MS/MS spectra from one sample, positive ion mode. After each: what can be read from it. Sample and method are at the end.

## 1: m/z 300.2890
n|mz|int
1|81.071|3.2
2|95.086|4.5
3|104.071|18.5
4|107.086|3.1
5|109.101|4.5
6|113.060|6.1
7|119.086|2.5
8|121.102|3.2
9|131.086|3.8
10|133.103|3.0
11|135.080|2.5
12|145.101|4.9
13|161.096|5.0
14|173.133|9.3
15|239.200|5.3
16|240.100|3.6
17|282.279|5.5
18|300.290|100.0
Composition C18H38NO2+; not identified further. A better scan would help confirm this. (p = 0.96). Elutes at 5.0 min.
Peak assignments: 81.071 C6H9+; 95.086 C7H11+; 104.071 C4H10NO2+; 107.086 C8H11+; 109.101 C8H13+; 113.060 C6H9O2+; 119.086 C9H11+; 121.102 C9H13+; 282.279 C18H36NO+; 300.290 C18H38NO2+ precursor

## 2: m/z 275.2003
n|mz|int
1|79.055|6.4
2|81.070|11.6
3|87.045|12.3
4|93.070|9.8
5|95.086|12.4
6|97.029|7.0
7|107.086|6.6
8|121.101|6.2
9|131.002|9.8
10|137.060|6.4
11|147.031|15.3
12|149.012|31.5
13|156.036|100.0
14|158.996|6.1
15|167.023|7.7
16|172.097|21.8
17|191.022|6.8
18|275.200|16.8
Composition C18H27O2+; not identified further. A better scan would help confirm this. Some main peaks are unassigned, so the spectrum may be mixed. Elutes at 5.1 min.

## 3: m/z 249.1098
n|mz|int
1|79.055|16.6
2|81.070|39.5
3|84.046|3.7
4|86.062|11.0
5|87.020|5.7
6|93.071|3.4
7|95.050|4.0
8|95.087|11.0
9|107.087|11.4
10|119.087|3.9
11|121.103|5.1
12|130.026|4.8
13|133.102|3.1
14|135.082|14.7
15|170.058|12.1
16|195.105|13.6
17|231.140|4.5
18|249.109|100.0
Ion formula probably C12H18NaO4+. (p = 0.59). Elutes at 4.9 min.
Peak assignments: 79.055 C6H7+; 81.070 C6H9+; 93.071 C7H9+; 95.050 C6H7O+; 133.102 C10H13+; 170.058 C8H10O4+•; 249.109 C12H18NaO4+ precursor

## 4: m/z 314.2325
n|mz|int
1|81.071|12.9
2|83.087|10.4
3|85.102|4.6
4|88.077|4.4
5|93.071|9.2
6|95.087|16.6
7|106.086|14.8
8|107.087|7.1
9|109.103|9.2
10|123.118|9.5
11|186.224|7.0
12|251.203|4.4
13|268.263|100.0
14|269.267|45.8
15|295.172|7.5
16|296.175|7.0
Ion C17H32NO4+, likely [M+NH4]+ of C17H28O4; structure open. Elutes at 5.0 min.

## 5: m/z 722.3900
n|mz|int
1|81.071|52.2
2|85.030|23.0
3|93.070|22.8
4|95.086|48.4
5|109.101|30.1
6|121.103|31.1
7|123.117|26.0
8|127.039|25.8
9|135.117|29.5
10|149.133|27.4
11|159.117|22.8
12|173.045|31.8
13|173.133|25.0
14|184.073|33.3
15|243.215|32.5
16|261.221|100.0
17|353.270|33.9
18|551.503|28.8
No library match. No confident formula. Low-mass fragments fit 173.133 C13H17+, 159.117 C12H15+, 149.133 C11H17+, 135.117 C10H15+, 127.039 C6H7O3+, 123.117 C9H15+, 109.101 C8H13+, 95.086 C7H11+, 93.070 C7H9+. Elutes at 5.0 min.

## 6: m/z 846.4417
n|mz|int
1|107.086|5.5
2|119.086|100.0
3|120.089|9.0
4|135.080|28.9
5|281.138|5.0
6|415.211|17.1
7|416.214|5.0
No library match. No confident formula. Low-mass fragments fit 119.086 C9H11+, 107.086 C8H11+. Elutes at 4.9 min.

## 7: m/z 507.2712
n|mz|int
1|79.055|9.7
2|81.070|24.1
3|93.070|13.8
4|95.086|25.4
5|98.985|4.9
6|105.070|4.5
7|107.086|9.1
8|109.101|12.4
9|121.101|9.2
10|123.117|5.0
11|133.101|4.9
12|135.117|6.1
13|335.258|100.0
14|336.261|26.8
Likely the lipid LPG 18:3 (C24H43O9P, [M+H]+). (p = 0.74). Elutes at 5.0 min.
Peak assignments: 79.055 C6H7+; 81.070 C6H9+; 93.070 C7H9+; 95.086 C7H11+; 98.985 H4O4P+; 105.070 C8H9+; 107.086 C8H11+; 109.101 C8H13+; 121.101 C9H13+; 123.117 C9H15+; 133.101 C10H13+; 135.117 C10H15+; 335.258 C21H35O3+

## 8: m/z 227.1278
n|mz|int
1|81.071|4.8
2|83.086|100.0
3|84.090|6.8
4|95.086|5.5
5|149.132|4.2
Tentatively 1,6-Bis(acryloyloxy)hexane, C=CC(=O)OCCCCCCOC(=O)C=C or a related isomer (C12H18O4, [M+H]+). (p = 0.54). Elutes at 5.0 min.
Peak assignments: 81.071 C6H9+; 83.086 C6H11+; 95.086 C7H11+; 149.132 C11H17+
Ranked candidates for C12H18O4 [M+H]+: 1,6-Bis(acryloyloxy)hexane, C=CC(=O)OCCCCCCOC(=O)C=C 0.47; (3-methyl-5-prop-2-enoyloxypentyl) prop-2-enoate, C=CC(=O)OCCC(C)CCOC(=O)C=C 0.08; 5-prop-2-enoyloxyhexyl prop-2-enoate, C=CC(=O)OCCCCC(C)OC(=O)C=C 0.04; 2-prop-2-enoyloxyhexyl prop-2-enoate, C=CC(=O)OCC(CCCC)OC(=O)C=C 0.04; none of these 0.37

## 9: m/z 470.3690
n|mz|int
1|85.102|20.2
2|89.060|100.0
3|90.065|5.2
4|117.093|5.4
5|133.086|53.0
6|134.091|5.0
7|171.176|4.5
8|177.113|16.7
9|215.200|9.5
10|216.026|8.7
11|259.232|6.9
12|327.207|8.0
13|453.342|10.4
Tentatively CCCCCCCCCOCCOCCOCCOCCOCCOCCOCCO (C23H48O8, [M+NH4]+). (p = 0.62). Elutes at 5.1 min.
Peak assignments: 85.102 C6H13+; 89.060 C4H9O2+; 133.086 C6H13O3+; 177.113 C8H17O4+; 215.200 C13H27O2+; 453.342 C23H49O8+
Ranked candidates for C23H48O8 [M+NH4]+: CCCCCCCCCOCCOCCOCCOCCOCCOCCOCCO 0.62; none of these 0.38

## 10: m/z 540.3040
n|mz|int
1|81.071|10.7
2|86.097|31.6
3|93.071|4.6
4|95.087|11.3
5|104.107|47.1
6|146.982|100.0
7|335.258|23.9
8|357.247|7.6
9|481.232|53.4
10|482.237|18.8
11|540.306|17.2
A weak lead: LPC 18:3, C26H48NO7P, [M+Na]+. (p = 0.63). Elutes at 4.9 min.
Peak assignments: 86.097 C5H12N+; 93.071 C7H9+; 104.107 C5H14NO+; 146.982 C2H5NaO4P+; 335.258 C21H35O3+; 481.232 C23H39NaO7P+; 540.306 C26H48NNaO7P+ precursor

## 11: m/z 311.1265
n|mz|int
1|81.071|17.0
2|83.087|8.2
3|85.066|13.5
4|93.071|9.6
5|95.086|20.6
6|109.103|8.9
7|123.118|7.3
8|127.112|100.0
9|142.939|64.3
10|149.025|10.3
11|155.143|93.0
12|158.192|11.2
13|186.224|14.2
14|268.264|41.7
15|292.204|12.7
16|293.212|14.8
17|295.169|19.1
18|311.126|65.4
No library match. No confident formula. Low-mass fragments fit 127.112 C8H15O+, 95.086 C7H11+. Elutes at 5.0 min.

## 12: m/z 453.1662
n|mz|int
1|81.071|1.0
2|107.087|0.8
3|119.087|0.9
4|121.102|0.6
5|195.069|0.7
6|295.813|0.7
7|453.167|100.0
Ion formula probably C24H30KO6+. A better scan would help confirm this. (p = 0.71). Elutes at 4.9 min.
Peak assignments: 81.071 C6H9+; 107.087 C8H11+; 121.102 C9H13+; 453.167 C24H30KO6+ precursor

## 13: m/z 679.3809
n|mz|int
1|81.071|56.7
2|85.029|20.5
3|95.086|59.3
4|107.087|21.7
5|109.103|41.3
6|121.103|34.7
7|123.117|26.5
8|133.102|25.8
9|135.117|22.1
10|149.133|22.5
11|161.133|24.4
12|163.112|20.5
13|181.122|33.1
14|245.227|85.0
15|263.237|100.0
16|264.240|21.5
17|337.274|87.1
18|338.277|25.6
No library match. No confident formula. Low-mass fragments fit 163.112 C11H15O+, 161.133 C12H17+, 149.133 C11H17+, 135.117 C10H15+, 133.102 C10H13+, 123.117 C9H15+, 95.086 C7H11+, 85.029 C4H5O2+, 81.071 C6H9+. Elutes at 5.0 min.

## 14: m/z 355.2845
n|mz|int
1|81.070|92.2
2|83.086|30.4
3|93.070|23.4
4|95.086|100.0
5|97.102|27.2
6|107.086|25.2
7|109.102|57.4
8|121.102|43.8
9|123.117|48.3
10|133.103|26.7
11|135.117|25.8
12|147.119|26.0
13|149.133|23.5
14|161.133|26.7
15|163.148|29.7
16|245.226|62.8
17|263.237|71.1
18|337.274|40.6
Ion C21H39O4+, likely [M+H]+ of C21H38O4; structure open. (p = 0.95). Elutes at 5.0 min.
Peak assignments: 81.070 C6H9+; 83.086 C6H11+; 93.070 C7H9+; 95.086 C7H11+; 97.102 C7H13+; 107.086 C8H11+; 109.102 C8H13+; 121.102 C9H13+; 123.117 C9H15+; 135.117 C10H15+; 149.133 C11H17+; 161.133 C12H17+; 163.148 C12H19+; 245.226 C18H29+; 263.237 C18H31O+; 337.274 C21H37O3+

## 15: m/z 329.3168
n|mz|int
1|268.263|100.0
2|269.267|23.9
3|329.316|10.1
Likely N,N-dimethyl-3-(tetradecanoylamino)propan-1-amine oxide, CCCCCCCCCCCCCC(=O)NCCC[N+](C)(C)[O-] or a close isomer (C19H40N2O2, [M+H]+). Class: Fatty Acyls. (p = 0.72). Elutes at 5.0 min.
Peak assignments: 268.263 C17H34NO+; 329.316 C19H41N2O2+ precursor
Ranked candidates for C19H40N2O2 [M+H]+: N,N-dimethyl-3-(tetradecanoylamino)propan-1-amine oxide, CCCCCCCCCCCCCC(=O)NCCC[N+](C)(C)[O-] 0.72; none of these 0.28

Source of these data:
Species: Zea mays
Instrument: Q-Exactive
Health: infected
Method: Q-Exactive LC-MS/MS
Project: 3D-Maize I
Accession: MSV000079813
